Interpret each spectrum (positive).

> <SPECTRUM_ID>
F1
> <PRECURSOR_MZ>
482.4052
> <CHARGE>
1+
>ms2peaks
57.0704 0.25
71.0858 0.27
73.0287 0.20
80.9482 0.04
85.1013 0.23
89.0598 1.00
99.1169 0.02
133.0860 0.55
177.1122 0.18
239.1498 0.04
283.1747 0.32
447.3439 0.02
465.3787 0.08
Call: C25H56NO7+; most likely C25H52O7 as [M+NH4]+. No structure assigned. Likely class: Organooxygen compounds. Confidence 0.88. RT = 2.5 min.
Possible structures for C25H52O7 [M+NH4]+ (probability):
- CCCCCCCCCCCCCOCCOCCOCCOCCOCCOCCO 0.28
- CCCCCCCCCCCC(C)OCCOCCOCCOCCOCCOCCO (in silico) 0.06
- something else 0.66
Annotated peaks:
- 465.3787: C25H53O7+ (NH3 lost)
- 283.1747: C12H27O7+ (C13H29N lost)
- 85.1013: C6H13+
- 73.0287: C3H5O2+
- 71.0858: C5H11+
- 57.0704: C4H9+

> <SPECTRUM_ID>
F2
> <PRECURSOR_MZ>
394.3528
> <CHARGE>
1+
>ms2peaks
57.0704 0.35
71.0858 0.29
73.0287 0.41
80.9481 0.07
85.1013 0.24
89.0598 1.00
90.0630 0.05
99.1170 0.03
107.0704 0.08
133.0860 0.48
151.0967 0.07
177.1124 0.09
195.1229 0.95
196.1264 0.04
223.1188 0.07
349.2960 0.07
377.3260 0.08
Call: C21H48NO5+; most likely C21H44O5 as [M+NH4]+. No structure assigned. Likely class: Organooxygen compounds. Confidence 0.86. RT = 2.5 min.
Possible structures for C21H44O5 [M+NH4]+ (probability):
- 2-[2-[2-(2-tridecoxyethoxy)ethoxy]ethoxy]ethanol, CCCCCCCCCCCCCOCCOCCOCCOCCO 0.30
- something else 0.70
Annotated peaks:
- 377.3260: C21H45O5+ (NH3 lost)
- 349.2960: C19H41O5+ (C2H7N lost)
- 195.1229: C8H19O5+ (C13H29N lost)
- 151.0967: C6H15O4+
- 107.0704: C4H11O3+
- 85.1013: C6H13+
- 73.0287: C3H5O2+
- 71.0858: C5H11+
- 57.0704: C4H9+

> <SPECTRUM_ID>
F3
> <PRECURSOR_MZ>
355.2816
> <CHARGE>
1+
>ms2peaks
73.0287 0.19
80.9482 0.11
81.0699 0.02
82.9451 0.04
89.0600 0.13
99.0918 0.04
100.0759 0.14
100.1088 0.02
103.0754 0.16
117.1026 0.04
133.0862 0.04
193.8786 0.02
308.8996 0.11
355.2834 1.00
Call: Tentatively 2-[2-(2-tridecoxyethoxy)ethoxy]ethanol, CCCCCCCCCCCCCOCCOCCOCCO or a related isomer (C19H40O4, [M+Na]+). Likely class: Organooxygen compounds. Another ion of the same compound would help confirm this. Confidence 0.55. RT = 2.5 min.
Annotated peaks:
- 355.2834: C19H40NaO4+ precursor
- 103.0754: C5H11O2+
- 81.0699: C6H9+
- 73.0287: C3H5O2+

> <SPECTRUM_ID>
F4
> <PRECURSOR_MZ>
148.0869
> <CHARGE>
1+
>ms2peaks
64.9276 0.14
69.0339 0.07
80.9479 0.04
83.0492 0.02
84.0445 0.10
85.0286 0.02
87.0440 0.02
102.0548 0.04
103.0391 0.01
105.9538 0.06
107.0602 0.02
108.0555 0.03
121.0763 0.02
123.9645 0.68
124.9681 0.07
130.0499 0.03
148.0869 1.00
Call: Ion formula probably C8H10N3+. May be an in-source fragment. RT = 2.5 min

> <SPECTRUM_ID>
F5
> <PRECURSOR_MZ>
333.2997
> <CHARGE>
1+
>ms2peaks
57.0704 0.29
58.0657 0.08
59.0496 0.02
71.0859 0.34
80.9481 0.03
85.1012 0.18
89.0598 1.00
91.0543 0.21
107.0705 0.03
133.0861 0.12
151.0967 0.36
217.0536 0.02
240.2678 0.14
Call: Tentatively 2-[2-(2-tridecoxyethoxy)ethoxy]ethanol, CCCCCCCCCCCCCOCCOCCOCCO or a related isomer (C19H40O4, [M+H]+). Likely class: Organooxygen compounds. Confidence 0.56. RT = 2.6 min.
Possible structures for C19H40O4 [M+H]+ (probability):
- 2-[2-(2-tridecoxyethoxy)ethoxy]ethanol, CCCCCCCCCCCCCOCCOCCOCCO 0.56
- 2-[2-[2-(11-methyldodecoxy)ethoxy]ethoxy]ethanol, CC(C)CCCCCCCCCCOCCOCCOCCO 0.06
- something else 0.38
Annotated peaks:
- 151.0967: C6H15O4+ (C13H26 lost)
- 91.0543: C7H7+
- 85.1012: C6H13+
- 71.0859: C5H11+
- 57.0704: C4H9+

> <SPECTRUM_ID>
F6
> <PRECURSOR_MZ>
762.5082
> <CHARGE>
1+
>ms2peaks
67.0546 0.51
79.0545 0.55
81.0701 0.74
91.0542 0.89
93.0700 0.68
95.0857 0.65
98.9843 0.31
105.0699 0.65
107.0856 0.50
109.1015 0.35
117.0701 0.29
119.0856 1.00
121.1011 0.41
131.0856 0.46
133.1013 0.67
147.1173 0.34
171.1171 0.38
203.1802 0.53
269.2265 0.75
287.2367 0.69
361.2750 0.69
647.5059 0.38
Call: Ion formula probably C43H73NO8P+. Confidence 0.60. RT = 2.6 min.
Annotated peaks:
- 647.5059: C39H70NO4P+•
- 361.2750: C23H37O3+
- 287.2367: C20H31O+
- 269.2265: C20H29+
- 203.1802: C15H23+
- 171.1171: C13H15+
- 147.1173: C11H15+
- 133.1013: C10H13+
- 131.0856: C10H11+
- 121.1011: C9H13+
- 119.0856: C9H11+
- 117.0701: C9H9+
- 109.1015: C8H13+
- 107.0856: C8H11+
- 105.0699: C8H9+
- 98.9843: H4O4P+
- 95.0857: C7H11+
- 93.0700: C7H9+
- 91.0542: C7H7+
- 81.0701: C6H9+
- 79.0545: C6H7+
- 67.0546: C5H7+

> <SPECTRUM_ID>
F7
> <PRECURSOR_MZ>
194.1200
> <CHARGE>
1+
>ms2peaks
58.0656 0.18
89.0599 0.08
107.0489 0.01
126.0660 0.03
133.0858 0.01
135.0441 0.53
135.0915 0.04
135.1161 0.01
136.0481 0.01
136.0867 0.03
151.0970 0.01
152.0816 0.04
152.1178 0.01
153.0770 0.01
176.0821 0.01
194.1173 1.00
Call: C11H16NO2+; most likely C11H15NO2 as [M+H]+. No structure assigned. Confidence 0.89. RT = 2.6 min.
Annotated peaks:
- 194.1173: C11H16NO2+ precursor
- 135.0441: C8H7O2+ (C3H9N lost)
- 58.0656: C3H8N+ (C8H8O2 lost)

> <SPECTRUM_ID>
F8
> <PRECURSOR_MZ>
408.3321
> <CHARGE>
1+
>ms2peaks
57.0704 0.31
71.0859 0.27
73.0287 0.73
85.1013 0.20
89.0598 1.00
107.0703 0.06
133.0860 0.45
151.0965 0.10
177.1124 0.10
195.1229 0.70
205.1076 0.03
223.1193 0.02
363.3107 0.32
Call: Tentatively 2-[2-[2-(2-dodecoxyethoxy)ethoxy]ethoxy]ethyl formate, CCCCCCCCCCCCOCCOCCOCCOCCOC=O or a related isomer (C21H42O6, [M+NH4]+). Likely class: Carboxylic acids and derivatives. Confidence 0.52. RT = 2.6 min.
Possible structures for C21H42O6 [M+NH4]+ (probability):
- 2-[2-[2-(2-dodecoxyethoxy)ethoxy]ethoxy]ethyl formate, CCCCCCCCCCCCOCCOCCOCCOCCOC=O 0.41
- something else 0.59
Annotated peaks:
- 363.3107: C20H43O5+ (CH3NO lost)
- 195.1229: C8H19O5+
- 151.0965: C6H15O4+
- 107.0703: C4H11O3+
- 85.1013: C6H13+
- 73.0287: C3H5O2+
- 71.0859: C5H11+
- 57.0704: C4H9+

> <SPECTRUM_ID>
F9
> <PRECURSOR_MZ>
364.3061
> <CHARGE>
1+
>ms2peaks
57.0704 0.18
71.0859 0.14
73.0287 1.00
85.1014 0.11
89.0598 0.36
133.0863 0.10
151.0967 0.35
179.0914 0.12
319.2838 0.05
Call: Tentatively 2-[2-(2-dodecoxyethoxy)ethoxy]ethyl formate, CCCCCCCCCCCCOCCOCCOCCOC=O or a related isomer (C19H38O5, [M+NH4]+). Likely class: Carboxylic acids and derivatives. Confidence 0.52. RT = 2.6 min.
Possible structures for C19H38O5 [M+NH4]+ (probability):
- 2-[2-(2-dodecoxyethoxy)ethoxy]ethyl formate, CCCCCCCCCCCCOCCOCCOCCOC=O 0.42
- something else 0.58
Annotated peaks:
- 319.2838: C18H39O4+ (CH3NO lost)
- 179.0914: C7H15O5+ (C12H27N lost)
- 151.0967: C6H15O4+
- 85.1014: C6H13+
- 73.0287: C3H5O2+
- 71.0859: C5H11+
- 57.0704: C4H9+

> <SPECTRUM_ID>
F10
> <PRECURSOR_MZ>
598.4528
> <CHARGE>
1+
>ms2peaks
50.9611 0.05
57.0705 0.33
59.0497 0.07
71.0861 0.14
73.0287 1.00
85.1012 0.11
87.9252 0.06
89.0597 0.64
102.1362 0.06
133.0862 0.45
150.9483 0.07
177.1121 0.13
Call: Ion formula probably C30H64NO10+. Confidence 0.60. RT = 2.7 min.
Possible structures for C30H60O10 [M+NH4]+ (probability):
- CCCCCCCCCCCCCC(=O)OCCOCCOCCOCCOCCOCCOCCOCCO 0.08
- CCCCCCCCCCCCOCCOCCOCCOCCOCCOCCOCCOCCOC(C)=O 0.03
- something else 0.89
Annotated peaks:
- 177.1121: C8H17O4+
- 133.0862: C6H13O3+
- 89.0597: C4H9O2+
- 85.1012: C6H13+
- 73.0287: C3H5O2+
- 71.0861: C5H11+
- 59.0497: C3H7O+
- 57.0705: C4H9+

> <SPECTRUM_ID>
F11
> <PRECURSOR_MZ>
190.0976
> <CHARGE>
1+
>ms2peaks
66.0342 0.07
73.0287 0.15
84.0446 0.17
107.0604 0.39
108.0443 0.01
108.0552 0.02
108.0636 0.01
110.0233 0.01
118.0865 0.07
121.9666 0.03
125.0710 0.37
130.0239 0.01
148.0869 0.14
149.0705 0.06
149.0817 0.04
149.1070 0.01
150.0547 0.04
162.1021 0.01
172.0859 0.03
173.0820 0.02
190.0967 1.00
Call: C10H12N3O+; most likely C10H11N3O as [M+H]+. No structure assigned. Confidence 0.71. RT = 2.7 min.
Possible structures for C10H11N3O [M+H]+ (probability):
- Cc1cc(C)n2c(=O)cc(C)nc2n1 (in silico) 0.11
- something else 0.89
Annotated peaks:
- 190.0967: C10H12N3O+ precursor
- 149.0705: C8H9N2O+ (C2H3N lost)
- 148.0869: C8H10N3+ (C2H2O lost)
- 125.0710: C6H9N2O+ (C4H3N lost)
- 108.0552: C5H6N3+ (C5H6O lost)
- 107.0604: C6H7N2+ (C4H5NO lost)
- 84.0446: C4H6NO+ (C6H6N2 lost)
- 66.0342: C4H4N+ (C6H8N2O lost)

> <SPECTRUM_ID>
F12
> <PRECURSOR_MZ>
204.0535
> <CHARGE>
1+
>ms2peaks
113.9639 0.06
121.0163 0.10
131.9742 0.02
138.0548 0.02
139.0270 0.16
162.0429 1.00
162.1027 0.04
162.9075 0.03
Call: Ion formula probably C8H11KN3O+. Another ion of the same compound would help confirm this. Confidence 0.83. RT = 2.7 min.
Annotated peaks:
- 162.0429: C6H9KN3+ (C2H2O lost)
- 139.0270: C4H8KN2O+ (C4H3N lost)
- 121.0163: C4H6KN2+ (C4H5NO lost)

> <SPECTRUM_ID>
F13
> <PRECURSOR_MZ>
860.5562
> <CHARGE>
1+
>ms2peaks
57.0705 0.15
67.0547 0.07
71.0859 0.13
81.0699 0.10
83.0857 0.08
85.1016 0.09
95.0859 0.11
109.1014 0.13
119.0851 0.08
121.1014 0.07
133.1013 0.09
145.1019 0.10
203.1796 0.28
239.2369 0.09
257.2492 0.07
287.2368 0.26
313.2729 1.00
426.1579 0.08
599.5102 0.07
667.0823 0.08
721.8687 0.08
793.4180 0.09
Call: By mass alone: 145.1019 C11H13+, 133.1013 C10H13+, 121.1014 C9H13+, 119.0851 C9H11+, 109.1014 C8H13+, 95.0859 C7H11+, 85.1016 C6H13+, 83.0857 C6H11+, 81.0699 C6H9+, 71.0859 C5H11+, 67.0547 C5H7+, 57.0705 C4H9+. RT = 2.7 min

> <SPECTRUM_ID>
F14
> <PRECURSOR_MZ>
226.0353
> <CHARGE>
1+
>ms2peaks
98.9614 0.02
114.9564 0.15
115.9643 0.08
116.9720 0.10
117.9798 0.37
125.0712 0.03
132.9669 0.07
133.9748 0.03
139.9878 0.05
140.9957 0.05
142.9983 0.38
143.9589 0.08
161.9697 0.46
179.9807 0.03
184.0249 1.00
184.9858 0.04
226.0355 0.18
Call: Neutral losses: C2H2O to 184.0249. By mass alone: 142.9983 C5H3O5+. RT = 2.7 min

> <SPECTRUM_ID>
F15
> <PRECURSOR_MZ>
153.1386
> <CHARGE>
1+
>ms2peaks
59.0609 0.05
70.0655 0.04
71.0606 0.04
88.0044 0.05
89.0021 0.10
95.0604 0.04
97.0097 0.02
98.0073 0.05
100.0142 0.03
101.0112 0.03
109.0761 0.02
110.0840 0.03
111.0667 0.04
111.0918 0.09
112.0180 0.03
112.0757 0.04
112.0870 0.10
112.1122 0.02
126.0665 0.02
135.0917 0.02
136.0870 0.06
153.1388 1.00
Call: Ion formula probably C9H17N2+. RT = 2.8 min

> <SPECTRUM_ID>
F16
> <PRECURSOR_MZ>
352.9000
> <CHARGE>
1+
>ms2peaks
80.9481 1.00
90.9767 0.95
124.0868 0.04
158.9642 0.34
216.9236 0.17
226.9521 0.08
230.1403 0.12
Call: Likely inorganic or metal-containing ion. Confidence 0.80. RT = 2.8 min

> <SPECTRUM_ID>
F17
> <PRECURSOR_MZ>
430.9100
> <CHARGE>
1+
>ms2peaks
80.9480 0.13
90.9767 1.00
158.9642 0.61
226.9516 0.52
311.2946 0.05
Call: Likely inorganic or metal-containing ion. Confidence 0.80. RT = 2.8 min

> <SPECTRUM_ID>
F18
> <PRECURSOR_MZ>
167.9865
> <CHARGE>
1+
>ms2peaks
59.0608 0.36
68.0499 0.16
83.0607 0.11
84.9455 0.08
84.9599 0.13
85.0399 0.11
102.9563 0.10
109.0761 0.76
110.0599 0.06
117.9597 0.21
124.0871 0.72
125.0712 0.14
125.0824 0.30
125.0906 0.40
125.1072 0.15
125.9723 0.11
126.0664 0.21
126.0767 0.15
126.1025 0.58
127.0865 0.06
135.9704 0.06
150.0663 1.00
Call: Likely inorganic or metal-containing ion. This scan alone may not settle the call. Confidence 0.73. RT = 2.9 min

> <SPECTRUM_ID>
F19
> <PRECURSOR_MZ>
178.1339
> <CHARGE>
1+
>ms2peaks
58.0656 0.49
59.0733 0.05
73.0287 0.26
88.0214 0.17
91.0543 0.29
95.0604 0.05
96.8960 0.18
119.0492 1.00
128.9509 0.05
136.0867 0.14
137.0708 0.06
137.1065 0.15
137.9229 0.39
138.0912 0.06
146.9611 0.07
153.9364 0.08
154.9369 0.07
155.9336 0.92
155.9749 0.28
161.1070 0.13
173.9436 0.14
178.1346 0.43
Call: Ion formula probably C10H16N3+. The call may need more than this one scan. RT = 2.9 min

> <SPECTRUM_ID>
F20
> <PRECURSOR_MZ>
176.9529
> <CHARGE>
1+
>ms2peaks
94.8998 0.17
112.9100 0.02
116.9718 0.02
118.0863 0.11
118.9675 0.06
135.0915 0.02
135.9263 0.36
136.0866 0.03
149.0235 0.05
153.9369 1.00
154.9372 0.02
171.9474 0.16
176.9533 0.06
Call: Likely inorganic or metal-containing ion. Confidence 0.80. RT = 2.9 min

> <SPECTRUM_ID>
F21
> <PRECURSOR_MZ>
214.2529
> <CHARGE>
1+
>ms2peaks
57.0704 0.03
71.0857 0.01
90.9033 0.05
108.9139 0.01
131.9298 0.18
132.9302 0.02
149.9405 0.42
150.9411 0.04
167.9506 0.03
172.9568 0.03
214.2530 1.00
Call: Ion formula probably C14H32N+. RT = 2.9 min

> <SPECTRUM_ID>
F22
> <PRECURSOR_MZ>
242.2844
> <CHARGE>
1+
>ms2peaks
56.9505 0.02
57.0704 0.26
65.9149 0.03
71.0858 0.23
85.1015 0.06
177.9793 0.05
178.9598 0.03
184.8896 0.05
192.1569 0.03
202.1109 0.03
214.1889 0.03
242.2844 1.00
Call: The ion is C16H36N+. Likely class: Organonitrogen compounds. This scan alone may not settle the call. Confidence 0.97. RT = 3.0 min.
Annotated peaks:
- 242.2844: C16H36N+ precursor
- 85.1015: C6H13+ (C10H23N lost)
- 71.0858: C5H11+ (C11H25N lost)
- 57.0704: C4H9+ (C12H27N lost)

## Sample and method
Acquired on: Q Exactive
This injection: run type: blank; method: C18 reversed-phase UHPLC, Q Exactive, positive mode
Project: EMP 500 Metabolomics
Accession: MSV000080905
